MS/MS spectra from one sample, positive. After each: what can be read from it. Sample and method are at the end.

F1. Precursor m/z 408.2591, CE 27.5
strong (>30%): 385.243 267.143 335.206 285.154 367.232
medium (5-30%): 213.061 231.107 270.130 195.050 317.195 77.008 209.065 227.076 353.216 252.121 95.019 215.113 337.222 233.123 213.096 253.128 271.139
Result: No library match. No formula scored well. Mass differences fit C3H9NO2 to 317.195.

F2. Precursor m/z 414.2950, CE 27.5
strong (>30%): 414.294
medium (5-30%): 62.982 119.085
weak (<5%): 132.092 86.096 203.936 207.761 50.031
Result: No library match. No formula scored well. Small ions: 119.085 C9H11+, 86.096 C5H12N+.

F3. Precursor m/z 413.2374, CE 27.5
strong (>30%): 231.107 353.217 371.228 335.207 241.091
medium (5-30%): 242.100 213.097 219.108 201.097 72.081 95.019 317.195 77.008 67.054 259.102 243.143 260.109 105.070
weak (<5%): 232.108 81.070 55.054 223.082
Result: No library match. No formula scored well. Mass differences fit C2H4O2 to 353.217. Small ions: 105.070 C8H9+, 72.081 C4H10N+, 67.054 C5H7+.

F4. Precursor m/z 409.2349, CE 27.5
strong (>30%): 98.984 [H4O4P+] 69.070 [C5H9+] 55.055 [C4H7+] 67.054 [C5H7+] 81.070 [C6H9+] 311.258 [C19H35O3+ loss of H3PO4] 155.010 [C3H8O5P+] 83.085 [C6H11+]
medium (5-30%): 95.085 [C7H11+] 409.237 [precursor] 57.034 [C3H5O+] 107.085 [C8H11+] 97.101 [C7H13+] 93.070 [C7H9+] 57.070 [C4H9+] 79.054 [C6H7+] 109.101 [C8H13+] 121.101 [C9H13+] 237.222 241.066 391.221 127.900
Result: A weak lead: LPA 16:1, C19H37O7P, [M+H]+. Confidence 0.58.

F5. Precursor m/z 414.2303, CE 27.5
strong (>30%): 151.112 [C10H15O+] 293.211 [C18H29O3+]
medium (5-30%): 95.049 [C6H7O+] 81.033 [C5H5O+] 71.086 [C5H11+] 67.054 [C5H7+] 95.085 [C7H11+] 99.080 [C6H11O+] 177.127 [C12H17O+] 81.070 [C6H9+] 91.054 [C7H7+] 93.070 [C7H9+] 55.055 [C4H7+] 57.070 [C4H9+] 79.054 [C6H7+]
weak (<5%): 109.101 [C8H13+] 105.070 [C8H9+] 109.065 119.085 159.117 137.095 69.070
Result: Ion formula probably C21H36NO5S+. Confidence 0.53.

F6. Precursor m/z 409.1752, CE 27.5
strong (>30%): 293.080 [C18H13O4+] 86.096 [C5H12N+] 409.175 [precursor] 72.081 [C4H10N+] 267.101 [C17H15O3+]
medium (5-30%): 201.053 392.149 [C23H22NO5+ loss of NH3] 205.064 [C15H9O+] 250.062 [C16H10O3+•] 87.099 252.077 [C16H12O3+•] 207.081 147.044 [C9H7O2+] 107.049 [C7H7O+] 233.059 [C16H9O2+] 55.055 [C4H7+] 235.075 [C16H11O2+] 269.117 [C17H17O3+] 254.093 279.101 [C18H15O3+] 98.060 [C5H8NO+] 191.070 [C11H11O3+]
Result: Ion formula probably C23H25N2O5+. Confidence 0.69.

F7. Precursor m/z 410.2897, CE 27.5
strong (>30%): 84.044 [C4H6NO+] 130.050 [C5H8NO3+] 148.060 [C5H10NO4+]
medium (5-30%): 102.055 [C4H8NO2+] 67.054 [C5H7+] 95.085 [C7H11+] 81.070 [C6H9+] 155.010 89.060 57.070 [C4H9+] 98.984 71.086 [C5H11+] 239.148 69.070 [C5H9+] 109.101 [C8H13+] 55.054 [C4H7+] 79.054 [C6H7+]
weak (<5%): 91.054 [C7H7+] 93.070 [C7H9+] 393.238 133.085
Result: Likely formula C23H39NO5 ([M+H]+, ion C23H40NO5+). Confidence 0.93.

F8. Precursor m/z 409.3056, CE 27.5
strong (>30%): 84.044 [C4H6NO+] 130.050 [C5H8NO3+]
medium (5-30%): 83.060 [C4H7N2+] 129.065 [C5H9N2O2+] 147.076 [C5H11N2O3+] 67.054 [C5H7+] 81.070 [C6H9+] 95.085 [C7H11+] 101.071 [C4H9N2O+]
weak (<5%): 56.050 [C3H6N+] 263.236 [C18H31O+] 79.054 [C6H7+] 55.054 93.070 69.070 102.054 109.101 91.054
Result: A weak lead: FA 18:2 amide of glutamine, C23H40N2O4, [M+H]+. Confidence 0.55.

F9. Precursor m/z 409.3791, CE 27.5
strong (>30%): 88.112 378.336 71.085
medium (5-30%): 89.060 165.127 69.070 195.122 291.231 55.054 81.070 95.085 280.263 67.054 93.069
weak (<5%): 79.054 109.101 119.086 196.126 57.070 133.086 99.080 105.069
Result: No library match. Tentative formulas, best first: C25H49N2O2+ (86% of fragment height). If C25H49N2O2+: main product ions: 378.336 C24H44NO2+, 280.263 C18H34NO+, 165.127 C11H17O+, 95.085 C7H11+, 93.069 C7H9+, 88.112 C5H14N+, 81.070 C6H9+, 71.085 C5H11+, 69.070 C5H9+, 67.054 C5H7+, 55.054 C4H7+. Mass differences fit CH5N to 378.336.

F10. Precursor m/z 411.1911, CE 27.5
strong (>30%): 145.028 [C9H5O2+] 177.054 [C10H9O3+ feruloyl acylium] 147.044 [C9H7O2+ coumaroyl acylium] 117.033 [C8H5O+]
medium (5-30%): 235.144 [C13H19N2O2+] 119.049 [C8H7O+] 149.060 [C9H9O2+] 265.154 [C14H21N2O3+] 89.038 [C7H5+] 72.081 [C4H10N+] 218.117 [C13H16NO2+] 91.054 [C7H7+ benzyl/tropylium] 89.107 [C4H13N2+]
weak (<5%): 411.191 [precursor] 135.044 134.036 178.058
Result: [M+H]+ of C23H26N2O5, probably COc1cc(C=CC(=O)NCCCCNC(=O)C=Cc2ccc(O)cc2)ccc1O. Confidence 0.73.
Chance of each structure for C23H26N2O5 [M+H]+: COc1cc(C=CC(=O)NCCCCNC(=O)C=Cc2ccc(O)cc2)ccc1O, p=0.73; Coumaroyl feruloylputrescine, COc1cc(C=CC(=O)N(CCCCN)C(=O)C=Cc2ccc(O)cc2)ccc1O, p=0.04; other, p=0.23

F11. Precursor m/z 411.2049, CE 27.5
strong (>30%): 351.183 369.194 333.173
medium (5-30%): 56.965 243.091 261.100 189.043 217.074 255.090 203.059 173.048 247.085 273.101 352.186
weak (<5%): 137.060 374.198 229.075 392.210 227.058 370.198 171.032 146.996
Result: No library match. No formula scored well. Mass differences fit C2H2O to 369.194, C2H4O2 to 351.183.

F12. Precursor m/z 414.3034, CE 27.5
strong (>30%): 104.053 [C4H10NS+] 56.050 [C3H6N+] 150.058 [C5H12NO2S+] 133.032 [C5H9O2S+] 61.011 [C2H5S+]
medium (5-30%): 69.070 [C5H9+] 102.055 [C4H8NO2+] 366.299 [C22H40NO3+ loss of CH4S] 67.054 [C5H7+] 81.070 [C6H9+] 95.085 [C7H11+] 55.054 [C4H7+] 83.085 [C6H11+] 87.026 [C4H7S+] 93.070 [C7H9+]
weak (<5%): 79.054 107.085 119.085 57.070 121.101 97.101 74.060
Result: Likely the lipid FA 18:1 amide of methionine (C23H43NO3S, [M+H]+). Confidence 0.76.

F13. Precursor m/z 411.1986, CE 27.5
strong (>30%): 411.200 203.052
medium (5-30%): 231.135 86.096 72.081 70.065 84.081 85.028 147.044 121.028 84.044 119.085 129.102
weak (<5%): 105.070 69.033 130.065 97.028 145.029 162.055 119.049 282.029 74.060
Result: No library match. Tentative formulas, best first: C17H27N6O6+ (94% of fragment height). Mass differences fit C6H12O6 to 231.135. Small ions: 130.065 C9H8N+, 129.102 C6H13N2O+, 119.085 C9H11+, 105.070 C8H9+, 97.028 C5H5O2+, 86.096 C5H12N+, 85.028 C4H5O2+, 84.081 C5H10N+, 84.044 C4H6NO+, 74.060 C3H8NO+, 72.081 C4H10N+, 70.065 C4H8N+, 69.033 C4H5O+. Possible markers: 86.096 (leucine or isoleucine immonium), 84.081 (lysine or pipecolate immonium), 84.044 (glutamate or glutamine fragment).

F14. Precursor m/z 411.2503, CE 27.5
strong (>30%): 98.984 [H4O4P+] 155.010 [C3H8O5P+] 57.070 [C4H9+] 71.085 [C5H11+] 313.273 [C19H37O3+ loss of H3PO4]
medium (5-30%): 95.085 [C7H11+] 85.101 [C6H13+] 81.070 [C6H9+] 57.034 [C3H5O+] 67.054 [C5H7+] 239.236 [C16H31O+] 69.070 [C5H9+] 109.101 [C8H13+] 83.085 [C6H11+] 393.238 [C19H38O6P+ loss of H2O] 55.054 [C4H7+] 116.070
weak (<5%): 97.101 [C7H13+] 116.995 70.065 123.116 173.021
Result: Likely the lipid LPA 16:0 (C19H39O7P, [M+H]+). Confidence 0.80.

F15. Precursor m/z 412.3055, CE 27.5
strong (>30%): 84.044 [C4H6NO+] 130.050 [C5H8NO3+] 148.060 [C5H10NO4+]
medium (5-30%): 102.055 [C4H8NO2+] 69.070 [C5H9+] 67.054 [C5H7+] 81.070 [C6H9+] 95.085 [C7H11+] 55.055 [C4H7+]
weak (<5%): 59.061 83.085 [C6H11+] 56.050 [C3H6N+] 93.070 [C7H9+] 79.054 121.101 109.101 57.070 135.117 107.085 265.252 412.308 [precursor] 97.101
Result: A weak lead: FA 18:1 amide of glutamic acid, C23H41NO5, [M+H]+. Confidence 0.52.

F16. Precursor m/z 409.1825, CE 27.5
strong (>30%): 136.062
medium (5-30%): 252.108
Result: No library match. Tentative formulas, best first: C17H25N6O6+ (100% of fragment height). Small ions: 136.062 C5H6N5+. Possible markers: 136.062 (protonated adenine).

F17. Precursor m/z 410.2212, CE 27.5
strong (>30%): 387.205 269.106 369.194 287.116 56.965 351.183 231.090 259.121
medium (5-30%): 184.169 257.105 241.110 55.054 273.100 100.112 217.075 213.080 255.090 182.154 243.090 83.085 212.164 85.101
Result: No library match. No formula scored well. Small ions: 100.112 C6H14N+, 85.101 C6H13+, 83.085 C6H11+, 55.054 C4H7+.

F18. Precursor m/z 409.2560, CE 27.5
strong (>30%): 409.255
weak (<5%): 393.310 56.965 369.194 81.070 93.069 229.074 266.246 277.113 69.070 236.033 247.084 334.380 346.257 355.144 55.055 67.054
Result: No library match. No formula scored well. Small ions: 93.069 C7H9+, 81.070 C6H9+, 67.054 C5H7+, 55.055 C4H7+.

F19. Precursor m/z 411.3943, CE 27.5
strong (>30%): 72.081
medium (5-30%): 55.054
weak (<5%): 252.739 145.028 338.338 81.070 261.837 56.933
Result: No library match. Tentative formulas, best first: C25H51N2O2+ (65% of fragment height). The first would be C25H50N2O2 as [M+H]+. If C25H51N2O2+: fragment formulas: 72.081 C4H10N+, 55.054 C4H7+.

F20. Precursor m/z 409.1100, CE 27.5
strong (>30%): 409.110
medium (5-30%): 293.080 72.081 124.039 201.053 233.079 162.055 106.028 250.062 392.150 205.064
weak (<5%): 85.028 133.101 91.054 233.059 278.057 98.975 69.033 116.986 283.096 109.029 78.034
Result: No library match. No formula scored well. Small ions: 133.101 C10H13+, 124.039 C6H6NO2+, 109.029 C6H5O2+, 91.054 C7H7+, 85.028 C4H5O2+, 78.034 C5H4N+, 72.081 C4H10N+, 69.033 C4H5O+. Possible markers: 91.054 (benzyl or tropylium).

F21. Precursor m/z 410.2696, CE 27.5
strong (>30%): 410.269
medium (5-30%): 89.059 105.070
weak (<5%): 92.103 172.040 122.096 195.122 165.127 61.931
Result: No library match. Tentative formulas, best first: C26H36NO3+ (60% of fragment height). Small ions: 165.127 C11H17O+, 122.096 C8H12N+, 105.070 C8H9+, 89.059 C4H9O2+. Possible markers: 89.059 (polyethylene glycol unit).

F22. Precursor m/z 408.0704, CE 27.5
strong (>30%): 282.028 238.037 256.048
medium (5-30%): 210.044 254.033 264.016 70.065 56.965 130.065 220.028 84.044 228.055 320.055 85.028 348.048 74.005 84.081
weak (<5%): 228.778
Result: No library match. No formula scored well. Small ions: 130.065 C9H8N+, 85.028 C4H5O2+, 84.081 C5H10N+, 84.044 C4H6NO+, 70.065 C4H8N+.

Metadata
Source given for the study: Zea mays
Mass spectrometer: Q Exactive
Project: Reference metabolome of Zea mays, several tissues, redundant spectra removed
